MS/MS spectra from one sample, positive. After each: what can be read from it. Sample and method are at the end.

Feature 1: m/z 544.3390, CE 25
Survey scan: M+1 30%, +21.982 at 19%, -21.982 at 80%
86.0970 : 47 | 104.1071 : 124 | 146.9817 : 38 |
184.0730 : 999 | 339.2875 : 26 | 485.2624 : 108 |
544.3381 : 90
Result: Fragment formulas: 184.0730 C5H15NO4P+, 104.1071 C5H14NO+, 86.0970 C5H12N+. Probably LPC 20:4, C28H50NO7P, as [M+H]+. It comes off at 239 s.

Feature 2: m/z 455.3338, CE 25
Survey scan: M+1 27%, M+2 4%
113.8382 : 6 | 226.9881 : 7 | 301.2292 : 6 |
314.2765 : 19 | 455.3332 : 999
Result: Tentative composition C24H48NaO6+. This ion alone may not settle the call. It comes off at 238 s.

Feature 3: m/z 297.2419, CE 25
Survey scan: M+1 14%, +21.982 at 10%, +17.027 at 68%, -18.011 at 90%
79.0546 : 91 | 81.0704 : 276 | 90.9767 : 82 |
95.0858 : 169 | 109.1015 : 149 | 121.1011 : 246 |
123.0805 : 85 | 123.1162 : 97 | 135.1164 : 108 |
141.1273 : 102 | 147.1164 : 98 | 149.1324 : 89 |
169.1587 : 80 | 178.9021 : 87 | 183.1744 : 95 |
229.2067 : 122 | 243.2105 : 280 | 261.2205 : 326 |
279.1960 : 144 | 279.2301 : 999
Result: Fragments: 243.2105 C18H27+, 121.1011 C9H13+, 95.0858 C7H11+, 81.0704 C6H9+. Composition C18H33O3+; not identified further. It comes off at 237 s.

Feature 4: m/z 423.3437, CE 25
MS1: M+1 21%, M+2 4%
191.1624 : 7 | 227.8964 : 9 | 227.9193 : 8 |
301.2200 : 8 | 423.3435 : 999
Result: Tentative composition C24H48NaO4+. A better scan would help confirm this. It comes off at 248 s.

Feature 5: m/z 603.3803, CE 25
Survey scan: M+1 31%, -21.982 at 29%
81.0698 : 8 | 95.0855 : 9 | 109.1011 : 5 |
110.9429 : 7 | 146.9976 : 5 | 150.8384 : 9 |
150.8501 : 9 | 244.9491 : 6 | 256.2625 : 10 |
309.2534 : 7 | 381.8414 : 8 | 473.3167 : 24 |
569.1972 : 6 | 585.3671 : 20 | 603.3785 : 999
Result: Small ions: 109.1011 C8H13+, 95.0855 C7H11+, 81.0698 C6H9+. It comes off at 241 s.

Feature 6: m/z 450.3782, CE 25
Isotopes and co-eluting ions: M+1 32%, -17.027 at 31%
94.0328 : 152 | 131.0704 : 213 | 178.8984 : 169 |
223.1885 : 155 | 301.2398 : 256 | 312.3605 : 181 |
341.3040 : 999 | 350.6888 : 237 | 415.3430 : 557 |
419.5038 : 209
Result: Fragment formulas: 415.3430 C24H47O5+, 131.0704 C6H11O3+. Tentative composition C24H52NO6+. It comes off at 235 s.

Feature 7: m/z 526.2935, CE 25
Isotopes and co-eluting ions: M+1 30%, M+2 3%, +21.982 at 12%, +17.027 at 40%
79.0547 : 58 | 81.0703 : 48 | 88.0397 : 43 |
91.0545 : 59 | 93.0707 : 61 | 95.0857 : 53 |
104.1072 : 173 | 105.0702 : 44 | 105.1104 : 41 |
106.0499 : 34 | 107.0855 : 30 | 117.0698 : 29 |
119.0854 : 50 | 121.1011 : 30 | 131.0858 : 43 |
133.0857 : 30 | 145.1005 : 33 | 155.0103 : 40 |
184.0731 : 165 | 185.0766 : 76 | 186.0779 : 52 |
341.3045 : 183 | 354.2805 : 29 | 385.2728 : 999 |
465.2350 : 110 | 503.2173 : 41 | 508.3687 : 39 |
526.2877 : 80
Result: Peaks explained: 341.3045 C21H41O3+, 184.0731 C5H15NO4P+, 104.1072 C5H14NO+. Tentative composition C27H45NO7P+. It comes off at 249 s.

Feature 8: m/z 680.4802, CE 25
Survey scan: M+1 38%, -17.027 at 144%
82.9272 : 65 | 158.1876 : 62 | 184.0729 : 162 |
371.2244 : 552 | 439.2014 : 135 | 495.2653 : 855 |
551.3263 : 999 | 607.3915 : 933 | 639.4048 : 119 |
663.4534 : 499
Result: Peaks explained: 663.4534 C42H64O4P+, 607.3915 C38H56O4P+, 495.2653 C30H40O4P+, 184.0729 C5H15NO4P+. Composition C42H67NO4P+; not identified further. Class: Organic phosphoric acids and derivatives. It comes off at 252 s.

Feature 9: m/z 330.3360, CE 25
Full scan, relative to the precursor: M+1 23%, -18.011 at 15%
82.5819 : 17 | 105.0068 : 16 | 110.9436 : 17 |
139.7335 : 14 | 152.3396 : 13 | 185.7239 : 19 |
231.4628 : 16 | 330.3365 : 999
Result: Tentative composition C20H44NO2+. A better scan would help confirm this. It comes off at 236 s.

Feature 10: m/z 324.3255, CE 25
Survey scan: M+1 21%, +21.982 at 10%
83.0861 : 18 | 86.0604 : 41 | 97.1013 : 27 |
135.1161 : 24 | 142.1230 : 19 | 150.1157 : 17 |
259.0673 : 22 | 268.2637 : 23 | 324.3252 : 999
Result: Peaks explained: 135.1161 C10H15+, 97.1013 C7H13+, 86.0604 C4H8NO+. Tentative composition C21H42NO+. It comes off at 240 s.
Possible structures for C21H41NO [M+H]+ (probability): 16% N-octadecylprop-2-enamide, C=CC(=O)NCCCCCCCCCCCCCCCCCC | 84% other

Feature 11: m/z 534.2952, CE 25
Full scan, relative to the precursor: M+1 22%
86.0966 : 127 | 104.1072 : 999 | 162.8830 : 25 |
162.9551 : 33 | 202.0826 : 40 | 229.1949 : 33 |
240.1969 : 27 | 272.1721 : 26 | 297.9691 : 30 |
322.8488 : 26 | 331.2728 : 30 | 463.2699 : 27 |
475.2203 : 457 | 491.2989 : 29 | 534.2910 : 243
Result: Assigned ions: 104.1072 C5H14NO+, 86.0966 C5H12N+. Probably LPC 16:0, C24H50NO7P, as [M+K]+. It comes off at 244 s.

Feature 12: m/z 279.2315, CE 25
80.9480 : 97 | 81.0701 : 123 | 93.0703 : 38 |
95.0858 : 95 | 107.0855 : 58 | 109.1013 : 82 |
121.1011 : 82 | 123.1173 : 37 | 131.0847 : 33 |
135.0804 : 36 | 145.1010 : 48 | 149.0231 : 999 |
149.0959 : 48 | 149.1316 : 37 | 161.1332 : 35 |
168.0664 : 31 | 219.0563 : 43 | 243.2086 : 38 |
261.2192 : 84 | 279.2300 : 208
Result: Fragments: 145.1010 C11H13+, 121.1011 C9H13+, 109.1013 C8H13+, 107.0855 C8H11+, 95.0858 C7H11+, 81.0701 C6H9+. Composition C18H31O2+; not identified further. The spectrum may be mixed. It comes off at 234 s.

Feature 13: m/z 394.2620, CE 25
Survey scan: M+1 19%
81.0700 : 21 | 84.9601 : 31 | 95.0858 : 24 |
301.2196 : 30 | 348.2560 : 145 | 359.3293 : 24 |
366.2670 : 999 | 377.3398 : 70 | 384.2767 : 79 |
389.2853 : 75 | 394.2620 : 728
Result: Candidate ion formulas, none certain: C19H40NO5S+, score 0.70. If right, neutral C19H39NO5S, [M+H]+. Under C19H40NO5S+: assigned ions: 366.2670 C18H40NO4S+, 348.2560 C18H38NO3S+. It comes off at 249 s.

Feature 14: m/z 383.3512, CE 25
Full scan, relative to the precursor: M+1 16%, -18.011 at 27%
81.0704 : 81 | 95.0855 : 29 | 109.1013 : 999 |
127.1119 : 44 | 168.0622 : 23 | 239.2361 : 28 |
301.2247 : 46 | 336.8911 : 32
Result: Peaks explained: 127.1119 C8H15O+, 109.1013 C8H13+, 81.0704 C6H9+. Likely formula C24H46O3 ([M+H]+, ion C24H47O3+). Class: Fatty Acyls. It comes off at 251 s.

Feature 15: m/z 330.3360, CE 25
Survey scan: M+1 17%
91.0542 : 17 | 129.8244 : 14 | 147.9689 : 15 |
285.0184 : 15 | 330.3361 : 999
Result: Tentative composition C20H44NO2+. It comes off at 245 s.

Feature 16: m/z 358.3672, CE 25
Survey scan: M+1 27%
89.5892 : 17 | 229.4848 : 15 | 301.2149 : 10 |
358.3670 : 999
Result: Tentative composition C22H48NO2+. A better scan would help confirm this. It comes off at 237 s.

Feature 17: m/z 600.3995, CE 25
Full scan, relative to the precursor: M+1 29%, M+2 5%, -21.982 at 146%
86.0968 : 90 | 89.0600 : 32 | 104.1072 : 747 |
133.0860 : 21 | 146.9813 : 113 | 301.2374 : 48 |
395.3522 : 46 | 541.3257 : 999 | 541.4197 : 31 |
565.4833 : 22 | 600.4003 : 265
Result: Peaks explained: 541.3257 C27H51NaO7P+, 146.9813 C2H5NaO4P+, 104.1072 C5H14NO+, 86.0968 C5H12N+. Likely formula C30H60NO7P ([M+Na]+, ion C30H60NNaO7P+). Class: Glycerophospholipids. It comes off at 246 s.

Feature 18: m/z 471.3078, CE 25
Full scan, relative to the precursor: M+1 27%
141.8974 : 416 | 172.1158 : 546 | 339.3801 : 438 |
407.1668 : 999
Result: Tentative composition C24H48KO6+. This ion alone may not settle the call. It comes off at 234 s.

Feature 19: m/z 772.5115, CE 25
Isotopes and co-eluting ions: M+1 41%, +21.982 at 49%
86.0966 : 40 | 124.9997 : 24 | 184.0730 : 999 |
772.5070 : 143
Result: Assigned ions: 184.0730 C5H15NO4P+, 86.0966 C5H12N+. Tentative composition C41H75NO10P+. Class: Glycerophospholipids. It comes off at 245 s.

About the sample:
Sample origin: Mus musculus
MS platform: Thermo Q Exactive Plus Orbitrap
Sample: treatment: 24 h fasting, no NAC; genotype: wild type; method: positive mode, reversed phase C18; material: liver; chromatography: Reversed phase; ACQUITY UPLC CSH C18 (100 x 2.1mm,1.7um)
Project: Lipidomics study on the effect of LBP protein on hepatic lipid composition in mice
